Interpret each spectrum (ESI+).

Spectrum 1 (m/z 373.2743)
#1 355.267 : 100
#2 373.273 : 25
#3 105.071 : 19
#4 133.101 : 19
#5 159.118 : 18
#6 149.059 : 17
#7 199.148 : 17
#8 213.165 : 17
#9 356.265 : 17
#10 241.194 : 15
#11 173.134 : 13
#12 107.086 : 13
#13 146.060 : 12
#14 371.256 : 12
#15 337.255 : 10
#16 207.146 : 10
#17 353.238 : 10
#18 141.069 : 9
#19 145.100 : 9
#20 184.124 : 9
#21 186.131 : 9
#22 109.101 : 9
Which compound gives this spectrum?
Composition C24H37O3+; not identified further. Retention 3.4 min.

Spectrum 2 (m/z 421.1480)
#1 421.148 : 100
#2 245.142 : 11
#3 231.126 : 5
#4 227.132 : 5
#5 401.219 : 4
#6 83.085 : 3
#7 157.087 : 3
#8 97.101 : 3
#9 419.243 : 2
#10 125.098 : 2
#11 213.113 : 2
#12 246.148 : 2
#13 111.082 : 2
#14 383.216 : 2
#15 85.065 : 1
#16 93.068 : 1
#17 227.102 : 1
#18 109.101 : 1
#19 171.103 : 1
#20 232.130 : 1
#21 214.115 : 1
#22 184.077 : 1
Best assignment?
Best ion formula, uncertain: C19H26NaO9+. Another ion of the same compound would help confirm this. Retention 3.4 min.

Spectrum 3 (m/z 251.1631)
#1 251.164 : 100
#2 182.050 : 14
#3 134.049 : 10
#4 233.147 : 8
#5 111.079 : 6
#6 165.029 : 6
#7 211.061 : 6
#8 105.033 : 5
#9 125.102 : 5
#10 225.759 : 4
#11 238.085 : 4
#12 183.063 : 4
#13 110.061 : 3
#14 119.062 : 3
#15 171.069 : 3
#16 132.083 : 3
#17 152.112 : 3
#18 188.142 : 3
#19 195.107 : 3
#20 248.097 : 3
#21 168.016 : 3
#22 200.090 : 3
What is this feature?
Formula: undetermined. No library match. Retention 3.4 min.

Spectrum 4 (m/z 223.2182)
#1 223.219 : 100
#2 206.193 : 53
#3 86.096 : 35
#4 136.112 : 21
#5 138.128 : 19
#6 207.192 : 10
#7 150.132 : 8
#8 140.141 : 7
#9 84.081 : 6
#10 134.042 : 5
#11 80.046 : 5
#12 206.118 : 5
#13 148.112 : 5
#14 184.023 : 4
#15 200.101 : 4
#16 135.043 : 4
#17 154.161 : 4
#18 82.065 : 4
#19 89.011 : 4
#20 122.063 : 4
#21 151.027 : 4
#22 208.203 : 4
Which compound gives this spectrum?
Losses from the precursor: NH3 to 206.193. Small ions: 138.128 C9H16N+, 136.112 C9H14N+, 86.096 C5H12N+, 84.081 C5H10N+, 82.065 C5H8N+. Formula: undetermined. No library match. Retention 3.4 min.

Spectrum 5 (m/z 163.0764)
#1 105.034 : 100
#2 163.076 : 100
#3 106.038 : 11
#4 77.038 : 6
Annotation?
Ion C10H11O2+, likely [M+H]+ of C10H10O2; structure open. A better scan would help confirm this. (p = 0.85). Retention 3.5 min.
Possible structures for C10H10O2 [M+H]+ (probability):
- Benzoylacetone, CC(=O)CC(=O)c1ccccc1: 22%
- 1-(7-methoxycyclohepta-1,3,4,6-tetraen-1-yl)ethanone, COC1=CC=C=CC=C1C(C)=O: 12%
- 3-methyl-2,4-benzodioxepine, CC1OC=c2ccccc2=CO1: 11%
- Allyl benzoate, C=CCOC(=O)c1ccccc1: 11%
- none of these: 44%
Peak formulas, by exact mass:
- m/z 163.076 C10H11O2+ precursor
- m/z 105.034 C7H5O+
- m/z 77.038 C6H5+

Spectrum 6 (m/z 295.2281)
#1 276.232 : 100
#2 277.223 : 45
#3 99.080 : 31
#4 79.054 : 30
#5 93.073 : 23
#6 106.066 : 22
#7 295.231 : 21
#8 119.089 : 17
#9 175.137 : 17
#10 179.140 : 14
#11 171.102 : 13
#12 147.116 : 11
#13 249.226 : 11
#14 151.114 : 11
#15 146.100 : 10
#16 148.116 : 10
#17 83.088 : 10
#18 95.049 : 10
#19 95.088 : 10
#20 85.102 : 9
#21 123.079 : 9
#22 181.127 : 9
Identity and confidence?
Composition C18H31O3+; not identified further. Some main peaks are unassigned, so the spectrum may be mixed. Retention 3.5 min.

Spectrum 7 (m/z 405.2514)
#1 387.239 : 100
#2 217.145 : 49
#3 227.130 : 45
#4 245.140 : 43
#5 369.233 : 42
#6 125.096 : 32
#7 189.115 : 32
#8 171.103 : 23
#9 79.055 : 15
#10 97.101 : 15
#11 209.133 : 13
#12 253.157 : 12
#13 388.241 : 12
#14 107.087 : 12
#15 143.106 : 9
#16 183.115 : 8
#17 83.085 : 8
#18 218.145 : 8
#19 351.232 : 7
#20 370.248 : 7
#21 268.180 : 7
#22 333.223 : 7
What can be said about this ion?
Best ion formula, uncertain: C20H37O8+. Retention 3.5 min.
Peak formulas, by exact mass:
- m/z 387.239 C20H35O7+
- m/z 245.140 C12H21O5+
- m/z 227.130 C12H19O4+
- m/z 217.145 C11H21O4+
- m/z 209.133 C16H17+
- m/z 171.103 C9H15O3+
- m/z 125.096 C8H13O+
- m/z 107.087 C8H11+
- m/z 97.101 C7H13+
- m/z 83.085 C6H11+
- m/z 79.055 C6H7+

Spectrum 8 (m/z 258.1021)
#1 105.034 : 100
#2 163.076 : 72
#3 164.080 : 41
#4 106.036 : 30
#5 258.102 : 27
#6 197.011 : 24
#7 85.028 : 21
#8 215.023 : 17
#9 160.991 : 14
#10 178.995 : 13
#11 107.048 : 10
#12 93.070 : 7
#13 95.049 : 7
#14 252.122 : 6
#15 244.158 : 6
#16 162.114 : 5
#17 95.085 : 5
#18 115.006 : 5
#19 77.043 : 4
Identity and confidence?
Small ions: 93.070 C7H9+, 85.028 C4H5O2+. Formula: undetermined. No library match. Retention 3.5 min.

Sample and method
Species: Homo sapiens
Mass spectrometer: maXis
Sample metadata: material: stool; treatment: antibiotic use: <1 month; cesarean delivery: Yes; clinical group: rotavirus vaccine responder; extract: 90% ethanol
Project: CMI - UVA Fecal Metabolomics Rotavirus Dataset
Tags: CMI, GNPS, Fecal, Metabolomics
MassIVE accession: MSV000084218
